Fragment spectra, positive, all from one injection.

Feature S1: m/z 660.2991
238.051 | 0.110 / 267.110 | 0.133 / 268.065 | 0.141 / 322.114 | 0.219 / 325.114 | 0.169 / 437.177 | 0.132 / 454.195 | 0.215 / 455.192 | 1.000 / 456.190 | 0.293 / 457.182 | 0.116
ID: Candidate ion formulas, none certain: C34H46NO12+ 0.13. Retention time: 59 s.

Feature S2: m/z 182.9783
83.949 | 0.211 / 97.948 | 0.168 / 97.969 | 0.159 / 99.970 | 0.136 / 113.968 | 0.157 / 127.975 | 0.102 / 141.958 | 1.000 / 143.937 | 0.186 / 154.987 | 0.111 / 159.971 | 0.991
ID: Reads as inorganic or metal-containing ion. This scan alone may not settle the call. Confidence 0.77. Retention time: 46 s.

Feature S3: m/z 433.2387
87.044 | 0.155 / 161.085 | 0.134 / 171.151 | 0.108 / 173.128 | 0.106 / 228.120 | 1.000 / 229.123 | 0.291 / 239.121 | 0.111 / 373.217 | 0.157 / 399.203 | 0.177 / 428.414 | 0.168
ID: Losses from the precursor: C2H4O2 to 373.217. Small ions: 171.151 C9H19N2O+, 87.044 C4H7O2+. Retention time: 134 s.

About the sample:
Organism: Homo sapiens
Acquired on: maXis
Preparation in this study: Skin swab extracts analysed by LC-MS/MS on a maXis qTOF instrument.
Material: skin swab extract
Project: skin swabs
MassIVE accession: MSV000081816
